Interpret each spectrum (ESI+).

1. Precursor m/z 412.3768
102.0917 = 0.16 C5H12NO+ / 255.2305 = 0.83 C16H31O2+ (loss of C9H19NO) /
256.2334 = 0.12 / 272.2585 = 0.18 C16H34NO2+ (loss of C9H16O) /
312.2890 = 1.00 C19H38NO2+ (loss of C6H12O) / 313.2903 = 0.23 /
412.3760 = 0.44 C25H50NO3+ precursor
Assignment: Likely formula C25H49NO3 ([M+H]+, ion C25H50NO3+). Likely class: Fatty Acyls. It comes off at 376 s.
Chance of each structure for C25H49NO3 [M+H]+: CCCCCCCCCCCCCC(=O)OCCN1C(C)(C)CC(O)CC1(C)C (in silico) 0.18; none of these 0.82

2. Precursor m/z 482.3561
86.0966 = 0.08 C5H12N+ / 104.1077 = 0.58 C5H14NO+ /
105.1091 = 0.05 / 124.9990 = 0.34 C2H6O4P+ /
166.0636 = 0.09 / 181.0248 = 0.31 C5H10O5P+ /
184.0728 = 0.91 C5H15NO4P+ / 185.0771 = 0.08 /
240.0981 = 0.24 C8H19NO5P+ / 241.0997 = 0.05 /
313.2714 = 0.04 C19H37O3+ (loss of C5H16NO3P) / 480.3416 = 1.00 /
482.3549 = 0.12 C24H53NO6P+ precursor
Assignment: Probably LPC O-16:0, C24H52NO6P, as [M+H]+. It comes off at 378 s.

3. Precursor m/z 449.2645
95.0851 = 0.10 C7H11+ / 109.1003 = 0.07 C8H13+ /
113.0000 = 0.75 CH6O4P+ / 123.1165 = 0.04 C9H15+ /
131.0103 = 0.05 CH8O5P+ / 147.1167 = 0.05 C11H15+ /
149.1329 = 0.06 C11H17+ / 169.0263 = 0.80 C4H10O5P+ /
187.0368 = 0.11 C4H12O6P+ / 263.2378 = 0.06 C18H31O+ (loss of C4H11O6P) /
337.2726 = 1.00 C21H37O3+ (loss of CH5O4P) / 338.2764 = 0.20 /
339.2785 = 0.04
Assignment: Tentatively CCCCCC=CCC=CCCCCCCCC(=O)OCC(O)COP(=O)(O)OC or a related isomer (C22H41O7P, [M+H]+). Likely class: Glycerophospholipids. It comes off at 389 s.
Chance of each structure for C22H41O7P [M+H]+: CCCCCC=CCC=CCCCCCCCC(=O)OCC(O)COP(=O)(O)OC 0.58; CCCCCC=CCC=CCCCCCCCC(=O)OC(CO)COP(=O)(O)OC (in silico) 0.04; none of these 0.38

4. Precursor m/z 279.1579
149.0227 = 1.00 C8H5O3+ (loss of C8H18O) / 150.0269 = 0.06 /
184.9298 = 0.10 / 202.9394 = 0.24 /
219.9263 = 0.09 / 258.9618 = 0.05
Assignment: Likely formula C16H22O4 ([M+H]+, ion C16H23O4+). Likely class: Benzene and substituted derivatives. It comes off at 398 s.
Chance of each structure for C16H22O4 [M+H]+: Diisobutyl phthalate, CC(C)COC(=O)c1ccccc1C(=O)OCC(C)C 0.13; Dibutyl phthalate, CCCCOC(=O)c1ccccc1C(=O)OCCCC 0.06; MEHP, CCCCC(CC)COC(=O)c1ccccc1C(=O)O 0.03; none of these 0.78

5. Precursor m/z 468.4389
102.0915 = 0.10 C5H12NO+ / 123.1170 = 0.06 C9H15+ /
169.0256 = 0.05 / 311.2933 = 0.54 C20H39O2+ (loss of C9H19NO) /
312.2976 = 0.12 / 328.3193 = 0.15 C20H42NO2+ (loss of C9H16O) /
341.3031 = 0.08 C21H41O3+ (loss of C8H17N) / 368.3511 = 1.00 C23H46NO2+ (loss of C6H12O) /
369.3557 = 0.27 / 468.4396 = 0.58 C29H58NO3+ precursor
Assignment: Tentatively CCCCCCCCCCCCCCCCCC(=O)OCCN1C(C)(C)CC(O)CC1(C)C or a related isomer (C29H57NO3, [M+H]+). It comes off at 433 s.
Chance of each structure for C29H57NO3 [M+H]+: CCCCCCCCCCCCCCCCCC(=O)OCCN1C(C)(C)CC(O)CC1(C)C 0.62; none of these 0.38

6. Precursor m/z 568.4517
102.0924 = 0.04 / 123.1163 = 0.16 C9H15+ /
311.2946 = 0.28 C20H39O2+ / 312.2924 = 0.06 /
368.3507 = 1.00 C23H46NO2+ / 369.3542 = 0.19 /
370.3595 = 0.04 / 394.3627 = 0.06 /
568.4550 = 0.17 C33H62NO6+ precursor
Assignment: Likely formula C33H61NO6 ([M+H]+, ion C33H62NO6+). It comes off at 440 s.
Chance of each structure for C33H61NO6 [M+H]+: CCCCCCCCCCCCCCCCCC(=O)OCCN1C(C)(C)CC(OC(=O)CCC(=O)O)CC1(C)C (in silico) 0.21; none of these 0.79

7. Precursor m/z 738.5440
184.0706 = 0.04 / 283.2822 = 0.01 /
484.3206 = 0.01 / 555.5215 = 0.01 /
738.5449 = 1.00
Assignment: Best ion formula, uncertain: C42H77NO7P+. This scan alone may not settle the call. It comes off at 521 s.

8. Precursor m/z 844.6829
264.2661 = 0.14 C18H34N+ / 265.2502 = 0.08 C18H33O+ /
282.2783 = 0.43 C18H36NO+ / 283.2827 = 0.10 /
300.2885 = 0.23 C18H38NO2+ / 318.3030 = 0.04 /
424.3792 = 0.07 C26H50NO3+ / 628.5994 = 0.04 /
646.6103 = 0.14 C42H80NO3+ (loss of C6H14O7) / 647.6083 = 0.06 C46H79O+ (loss of C2H15NO9) /
664.6202 = 1.00 C42H82NO4+ (loss of C6H12O6) / 665.6268 = 0.43 /
666.6303 = 0.08 / 682.6319 = 0.53 C42H84NO5+ (loss of C6H10O5) /
683.6314 = 0.26 C46H83O3+ (loss of C2H11NO7) / 684.6385 = 0.08 /
840.6476 = 0.04 / 841.6547 = 0.10
Assignment: Likely formula C48H93NO10 ([M+H]+, ion C48H94NO10+). Likely class: Sphingolipids. This scan alone may not settle the call. It comes off at 573 s.

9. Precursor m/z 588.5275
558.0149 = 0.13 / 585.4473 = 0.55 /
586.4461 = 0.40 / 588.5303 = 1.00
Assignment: The ion is C36H71NNaO3+. This ion alone may not settle the call. Some main peaks are unassigned, so the spectrum may be mixed. It comes off at 591 s.

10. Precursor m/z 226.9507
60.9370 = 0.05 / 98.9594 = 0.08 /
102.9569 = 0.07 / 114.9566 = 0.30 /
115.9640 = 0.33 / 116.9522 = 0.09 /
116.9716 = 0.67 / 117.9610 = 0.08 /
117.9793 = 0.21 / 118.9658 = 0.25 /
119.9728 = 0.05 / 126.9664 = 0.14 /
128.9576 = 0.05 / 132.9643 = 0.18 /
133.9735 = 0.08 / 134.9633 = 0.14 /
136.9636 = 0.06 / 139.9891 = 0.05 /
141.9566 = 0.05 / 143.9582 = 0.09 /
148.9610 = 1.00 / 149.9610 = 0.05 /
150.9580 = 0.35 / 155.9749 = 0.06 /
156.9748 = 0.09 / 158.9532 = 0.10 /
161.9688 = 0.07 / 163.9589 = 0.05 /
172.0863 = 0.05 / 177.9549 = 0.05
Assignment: Likely inorganic or metal-containing ion. It comes off at 732 s.

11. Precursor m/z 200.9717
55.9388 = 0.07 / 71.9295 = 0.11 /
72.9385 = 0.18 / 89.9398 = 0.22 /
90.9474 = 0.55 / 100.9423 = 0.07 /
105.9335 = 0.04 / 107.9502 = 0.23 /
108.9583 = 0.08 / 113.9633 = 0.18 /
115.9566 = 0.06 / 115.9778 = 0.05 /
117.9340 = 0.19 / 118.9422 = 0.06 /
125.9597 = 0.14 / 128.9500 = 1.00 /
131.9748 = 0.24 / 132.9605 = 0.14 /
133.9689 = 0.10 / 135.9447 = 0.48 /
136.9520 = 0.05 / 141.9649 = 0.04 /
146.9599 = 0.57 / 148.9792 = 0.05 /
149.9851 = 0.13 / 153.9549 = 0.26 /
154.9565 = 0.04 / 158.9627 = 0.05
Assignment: Likely inorganic or metal-containing ion. It comes off at 747 s.

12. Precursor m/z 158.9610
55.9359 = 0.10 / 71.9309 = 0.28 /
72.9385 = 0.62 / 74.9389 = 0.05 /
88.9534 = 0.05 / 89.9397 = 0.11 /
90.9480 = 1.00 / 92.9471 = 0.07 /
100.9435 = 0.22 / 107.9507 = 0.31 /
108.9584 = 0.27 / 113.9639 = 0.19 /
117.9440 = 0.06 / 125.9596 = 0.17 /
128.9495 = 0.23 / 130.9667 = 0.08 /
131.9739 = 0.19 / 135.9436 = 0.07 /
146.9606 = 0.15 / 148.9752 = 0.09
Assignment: Likely inorganic or metal-containing ion. It comes off at 749 s.

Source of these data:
Sample origin: Homo sapiens
MS platform: impact
Study design: Metabolomics of intestinal biopsies from people with inflammatory bowel disease (IBD), sampled at several time points. Runs include blanks, solvent tests, standard mixes and a pooled QC alongside the biopsy samples.
Sample: material: intestinal biopsy; clinical group: inflammatory bowel disease
